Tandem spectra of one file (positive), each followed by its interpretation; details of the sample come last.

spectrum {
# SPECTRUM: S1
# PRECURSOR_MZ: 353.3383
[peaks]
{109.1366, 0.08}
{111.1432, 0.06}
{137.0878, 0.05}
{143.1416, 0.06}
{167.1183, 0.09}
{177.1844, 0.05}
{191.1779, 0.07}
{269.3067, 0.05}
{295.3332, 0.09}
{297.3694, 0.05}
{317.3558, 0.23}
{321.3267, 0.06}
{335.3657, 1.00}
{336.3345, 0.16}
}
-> The ion is C23H45O2+. A better scan would help confirm this. Much of the strong signal is not assigned to this ion. It comes off at 2240 s.

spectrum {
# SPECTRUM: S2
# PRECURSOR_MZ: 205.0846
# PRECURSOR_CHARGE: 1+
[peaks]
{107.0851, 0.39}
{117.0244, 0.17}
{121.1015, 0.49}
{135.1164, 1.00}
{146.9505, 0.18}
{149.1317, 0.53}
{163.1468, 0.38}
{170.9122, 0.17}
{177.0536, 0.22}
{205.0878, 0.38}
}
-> The ion is C12H13O3+. A better scan would help confirm this. It comes off at 2326 s.

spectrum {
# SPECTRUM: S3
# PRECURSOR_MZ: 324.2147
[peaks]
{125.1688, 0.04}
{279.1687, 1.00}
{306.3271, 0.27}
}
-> Tentative composition C18H30NO4+. A better scan would help confirm this. Much of the strong signal is not assigned to this ion. It comes off at 2323 s.

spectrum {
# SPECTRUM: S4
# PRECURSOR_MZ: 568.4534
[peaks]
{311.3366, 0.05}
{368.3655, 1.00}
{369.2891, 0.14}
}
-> Tentative composition C33H62NO6+. A better scan would help confirm this. It comes off at 2388 s.

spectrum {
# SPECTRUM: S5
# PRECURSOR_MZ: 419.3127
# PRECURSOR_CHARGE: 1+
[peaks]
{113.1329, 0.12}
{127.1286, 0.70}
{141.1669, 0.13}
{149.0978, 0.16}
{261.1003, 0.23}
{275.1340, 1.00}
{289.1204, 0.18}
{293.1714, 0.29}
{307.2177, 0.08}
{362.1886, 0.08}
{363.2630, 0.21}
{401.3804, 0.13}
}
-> The ion is C26H43O4+. A better scan would help confirm this. Much of the strong signal is not assigned to this ion. It comes off at 2257 s.

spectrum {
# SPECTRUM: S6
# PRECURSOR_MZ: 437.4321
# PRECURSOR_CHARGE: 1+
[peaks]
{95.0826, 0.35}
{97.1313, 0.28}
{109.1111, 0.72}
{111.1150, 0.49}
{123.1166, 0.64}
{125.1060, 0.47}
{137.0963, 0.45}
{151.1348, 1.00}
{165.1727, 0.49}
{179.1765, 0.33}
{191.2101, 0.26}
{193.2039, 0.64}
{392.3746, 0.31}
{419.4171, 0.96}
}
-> The ion is C29H57O2+. A better scan would help confirm this. Much of the strong signal is not assigned to this ion. It comes off at 2259 s.

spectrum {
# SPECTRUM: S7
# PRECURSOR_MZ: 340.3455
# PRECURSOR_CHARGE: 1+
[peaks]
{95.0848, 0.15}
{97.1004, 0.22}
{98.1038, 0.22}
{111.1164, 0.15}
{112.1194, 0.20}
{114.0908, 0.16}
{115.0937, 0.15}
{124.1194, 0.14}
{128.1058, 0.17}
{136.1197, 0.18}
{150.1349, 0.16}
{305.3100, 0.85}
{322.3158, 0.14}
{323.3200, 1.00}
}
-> Losses from the precursor: NH3 to 323.3200, H2O + NH3 to 305.3100. By mass alone: 114.0908 C6H12NO+, 111.1164 C8H15+, 97.1004 C7H13+, 95.0848 C7H11+. It comes off at 2330 s.

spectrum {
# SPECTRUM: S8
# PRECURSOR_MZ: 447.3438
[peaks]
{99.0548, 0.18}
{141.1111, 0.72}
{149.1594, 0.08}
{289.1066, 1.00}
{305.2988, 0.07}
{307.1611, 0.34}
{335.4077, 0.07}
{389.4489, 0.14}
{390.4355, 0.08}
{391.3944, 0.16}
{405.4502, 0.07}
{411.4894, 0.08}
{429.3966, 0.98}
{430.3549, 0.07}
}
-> The ion is C28H47O4+. A better scan would help confirm this. Much of the strong signal is not assigned to this ion. It comes off at 2348 s.

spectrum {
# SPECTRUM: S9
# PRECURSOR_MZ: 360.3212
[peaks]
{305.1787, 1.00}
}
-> Tentative composition C22H43NNaO+. Another ion of the same compound would help confirm this. It comes off at 2266 s.

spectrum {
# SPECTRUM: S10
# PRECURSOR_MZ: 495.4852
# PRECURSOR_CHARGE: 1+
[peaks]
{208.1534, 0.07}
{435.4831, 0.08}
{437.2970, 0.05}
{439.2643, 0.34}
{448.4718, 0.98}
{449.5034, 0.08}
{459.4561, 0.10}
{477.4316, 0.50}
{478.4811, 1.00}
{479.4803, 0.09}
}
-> The ion is C31H63N2O2+. A better scan would help confirm this. It comes off at 2357 s.

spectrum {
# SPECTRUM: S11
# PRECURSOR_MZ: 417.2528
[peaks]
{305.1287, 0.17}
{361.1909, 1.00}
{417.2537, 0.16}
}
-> C25H38O3P+; most likely C25H37O3P as [M+H]+. No structure assigned. Likely class: Benzene and substituted derivatives. A better scan would help confirm this. It comes off at 2221 s.
Candidates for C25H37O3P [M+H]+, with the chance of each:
  6% CC(C)(C)c1ccc(OP(C)(=O)Oc2ccc(C(C)(C)C)cc2C(C)(C)C)cc1 (in silico)
  4% Cc1ccc(OP(O)Oc2ccc(C(C)(C)C)cc2C(C)(C)C)c(C(C)(C)C)c1
  3% Cc1cc(C(C)(C)C)ccc1OP(O)Oc1ccc(C(C)(C)C)cc1C(C)(C)C
  87% something else
Peak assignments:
  305.1287 C17H22O3P+
  361.1909 C21H30O3P+
  417.2537 C25H38O3P+ (precursor)

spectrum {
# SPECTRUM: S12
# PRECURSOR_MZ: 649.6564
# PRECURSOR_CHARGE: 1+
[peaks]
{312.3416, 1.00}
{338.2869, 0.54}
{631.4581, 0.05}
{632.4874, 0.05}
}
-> Tentative composition C42H85N2O2+. A better scan would help confirm this. It comes off at 2237 s.

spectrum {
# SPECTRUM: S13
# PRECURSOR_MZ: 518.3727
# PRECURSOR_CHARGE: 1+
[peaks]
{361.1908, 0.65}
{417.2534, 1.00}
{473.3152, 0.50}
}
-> Losses from the precursor: C2H7N to 473.3152. Candidate ion formulas, none certain: C31H53NO3P+ 0.24. It comes off at 2226 s.

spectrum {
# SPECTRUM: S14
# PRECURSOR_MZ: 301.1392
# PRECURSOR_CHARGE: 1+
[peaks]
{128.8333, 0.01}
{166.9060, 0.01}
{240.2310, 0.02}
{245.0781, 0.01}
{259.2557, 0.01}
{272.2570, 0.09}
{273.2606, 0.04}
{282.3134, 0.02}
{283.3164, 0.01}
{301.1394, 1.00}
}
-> Tentative composition C16H22NaO4+. It comes off at 2234 s.

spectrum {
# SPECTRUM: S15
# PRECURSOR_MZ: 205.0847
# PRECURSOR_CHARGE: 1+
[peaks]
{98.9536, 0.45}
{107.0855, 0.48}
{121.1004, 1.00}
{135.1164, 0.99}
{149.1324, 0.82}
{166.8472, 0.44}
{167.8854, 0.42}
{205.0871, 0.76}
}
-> The ion is C12H13O3+. A better scan would help confirm this. It comes off at 2265 s.

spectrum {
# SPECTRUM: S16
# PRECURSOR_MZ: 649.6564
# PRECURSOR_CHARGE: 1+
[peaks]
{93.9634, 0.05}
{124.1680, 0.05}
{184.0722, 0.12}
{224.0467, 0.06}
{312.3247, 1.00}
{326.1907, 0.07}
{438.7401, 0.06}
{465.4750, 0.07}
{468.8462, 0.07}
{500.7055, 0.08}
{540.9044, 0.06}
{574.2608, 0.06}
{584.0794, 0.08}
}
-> Tentative composition C42H85N2O2+. It comes off at 2295 s.
Peak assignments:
  312.3247 C20H42NO+
  465.4750 C30H61N2O+

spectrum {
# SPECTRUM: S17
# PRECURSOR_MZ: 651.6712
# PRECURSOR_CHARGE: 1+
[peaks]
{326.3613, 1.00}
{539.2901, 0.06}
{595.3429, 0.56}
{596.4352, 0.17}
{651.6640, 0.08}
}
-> The ion is C42H87N2O2+. A better scan would help confirm this. Much of the strong signal is not assigned to this ion. It comes off at 2384 s.

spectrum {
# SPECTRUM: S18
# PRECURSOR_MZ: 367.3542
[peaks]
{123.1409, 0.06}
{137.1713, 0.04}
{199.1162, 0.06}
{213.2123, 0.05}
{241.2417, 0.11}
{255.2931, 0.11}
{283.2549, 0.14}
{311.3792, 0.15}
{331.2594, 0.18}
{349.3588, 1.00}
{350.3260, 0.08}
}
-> The ion is C24H47O2+. A better scan would help confirm this. Much of the strong signal is not assigned to this ion. It comes off at 2370 s.

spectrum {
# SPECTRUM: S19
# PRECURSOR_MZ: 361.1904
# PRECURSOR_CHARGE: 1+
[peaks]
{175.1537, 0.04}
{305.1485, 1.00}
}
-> Tentative composition C21H30O3P+. A better scan would help confirm this. It comes off at 2265 s.

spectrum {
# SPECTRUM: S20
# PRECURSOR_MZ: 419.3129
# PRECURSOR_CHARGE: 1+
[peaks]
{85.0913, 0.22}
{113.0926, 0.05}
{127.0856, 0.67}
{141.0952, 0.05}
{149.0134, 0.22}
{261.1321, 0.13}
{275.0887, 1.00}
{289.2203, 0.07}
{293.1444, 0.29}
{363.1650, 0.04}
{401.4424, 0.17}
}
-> The ion is C26H43O4+. A better scan would help confirm this. Much of the strong signal is not assigned to this ion. It comes off at 2334 s.

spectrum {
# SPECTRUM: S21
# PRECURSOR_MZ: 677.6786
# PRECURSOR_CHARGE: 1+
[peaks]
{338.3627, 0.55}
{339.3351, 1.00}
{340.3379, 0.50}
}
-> Tentative composition C44H87N2O2+. What was isolated is the M+2 isotope of that ion. It comes off at 2337 s.

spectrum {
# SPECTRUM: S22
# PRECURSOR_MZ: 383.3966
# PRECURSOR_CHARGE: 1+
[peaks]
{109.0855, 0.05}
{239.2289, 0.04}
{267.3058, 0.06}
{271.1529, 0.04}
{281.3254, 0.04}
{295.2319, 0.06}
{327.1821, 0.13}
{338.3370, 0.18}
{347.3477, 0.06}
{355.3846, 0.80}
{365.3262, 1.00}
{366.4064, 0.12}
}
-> Tentative composition C24H51N2O+. A better scan would help confirm this. Much of the strong signal is not assigned to this ion. It comes off at 2277 s.

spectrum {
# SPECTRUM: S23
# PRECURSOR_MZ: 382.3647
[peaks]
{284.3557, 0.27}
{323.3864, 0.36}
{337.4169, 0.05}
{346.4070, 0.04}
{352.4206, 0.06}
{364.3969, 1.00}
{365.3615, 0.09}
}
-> The ion is C24H48NO2+. A better scan would help confirm this. Much of the strong signal is not assigned to this ion. It comes off at 2218 s.

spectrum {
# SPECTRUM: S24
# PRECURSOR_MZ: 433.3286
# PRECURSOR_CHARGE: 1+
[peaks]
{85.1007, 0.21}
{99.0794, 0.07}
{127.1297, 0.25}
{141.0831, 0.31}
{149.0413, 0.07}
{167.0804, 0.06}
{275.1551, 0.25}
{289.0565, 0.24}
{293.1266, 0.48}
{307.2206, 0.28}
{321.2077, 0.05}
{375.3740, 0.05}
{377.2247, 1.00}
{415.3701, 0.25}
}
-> Tentative composition C27H45O4+. A better scan would help confirm this. Much of the strong signal is not assigned to this ion. It comes off at 2341 s.

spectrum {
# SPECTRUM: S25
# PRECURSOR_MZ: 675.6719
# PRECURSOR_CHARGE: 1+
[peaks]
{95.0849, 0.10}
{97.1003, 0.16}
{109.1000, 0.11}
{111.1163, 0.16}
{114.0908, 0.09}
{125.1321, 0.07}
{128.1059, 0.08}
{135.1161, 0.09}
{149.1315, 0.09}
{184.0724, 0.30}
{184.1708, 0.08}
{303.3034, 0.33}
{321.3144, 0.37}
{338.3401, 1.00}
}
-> The ion at 338.3401 would be the monomer if this is a proton-bound dimer. Candidate ion formulas, none certain: C44H87N2O2+ 0.74. If right, neutral C44H86N2O2, [M+H]+. Under C44H87N2O2+: assigned ions: 338.3401 C22H44NO+, 321.3144 C22H41O+, 303.3034 C22H39+, 149.1315 C11H17+, 135.1161 C10H15+, 128.1059 C7H14NO+, 125.1321 C9H17+, 114.0908 C6H12NO+, 111.1163 C8H15+, 109.1000 C8H13+, 97.1003 C7H13+, 95.0849 C7H11+. It comes off at 2325 s.

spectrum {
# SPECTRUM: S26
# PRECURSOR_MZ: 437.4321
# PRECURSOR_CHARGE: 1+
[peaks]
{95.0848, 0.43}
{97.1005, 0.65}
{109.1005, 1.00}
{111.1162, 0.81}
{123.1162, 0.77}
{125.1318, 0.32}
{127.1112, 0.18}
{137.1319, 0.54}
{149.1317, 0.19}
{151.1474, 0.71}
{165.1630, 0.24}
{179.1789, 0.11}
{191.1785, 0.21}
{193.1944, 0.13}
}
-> C29H57O2+; most likely C29H56O2 as [M+H]+. No structure assigned. It comes off at 2328 s.
Peak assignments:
  95.0848 C7H11+
  97.1005 C7H13+
  109.1005 C8H13+
  111.1162 C8H15+
  123.1162 C9H15+
  125.1318 C9H17+
  127.1112 C8H15O+
  137.1319 C10H17+
  149.1317 C11H17+
  151.1474 C11H19+
  165.1630 C12H21+
  179.1789 C13H23+
  191.1785 C14H23+
  193.1944 C14H25+

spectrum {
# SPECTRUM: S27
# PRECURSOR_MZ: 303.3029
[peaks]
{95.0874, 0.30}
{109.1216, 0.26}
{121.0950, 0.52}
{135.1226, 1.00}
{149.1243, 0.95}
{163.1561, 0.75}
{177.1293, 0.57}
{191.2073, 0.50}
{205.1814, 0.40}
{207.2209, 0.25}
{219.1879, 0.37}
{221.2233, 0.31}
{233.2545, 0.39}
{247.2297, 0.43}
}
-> Tentative composition C22H39+. A better scan would help confirm this. Much of the strong signal is not assigned to this ion. It comes off at 2335 s.

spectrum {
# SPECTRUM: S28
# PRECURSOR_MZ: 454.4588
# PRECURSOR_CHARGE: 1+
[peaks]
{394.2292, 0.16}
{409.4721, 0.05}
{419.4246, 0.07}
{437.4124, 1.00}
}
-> Tentative composition C29H60NO2+. Much of the strong signal is not assigned to this ion. It comes off at 2319 s.

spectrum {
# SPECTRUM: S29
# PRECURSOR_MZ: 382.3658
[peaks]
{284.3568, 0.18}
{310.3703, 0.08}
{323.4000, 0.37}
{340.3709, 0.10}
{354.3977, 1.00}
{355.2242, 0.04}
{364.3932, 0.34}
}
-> The ion is C24H48NO2+. A better scan would help confirm this. Much of the strong signal is not assigned to this ion. It comes off at 2282 s.

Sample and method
Species: Homo sapiens
MS platform: LTQ Orbitrap Velos
Material: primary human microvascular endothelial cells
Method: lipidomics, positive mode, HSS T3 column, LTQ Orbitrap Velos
Time: 12 h
Treatment: mock infection
Extract: MPLEx chloroform phase (lipids)
Data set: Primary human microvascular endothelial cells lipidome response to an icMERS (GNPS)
Keywords: omics, lipidomics, MERS-CoV
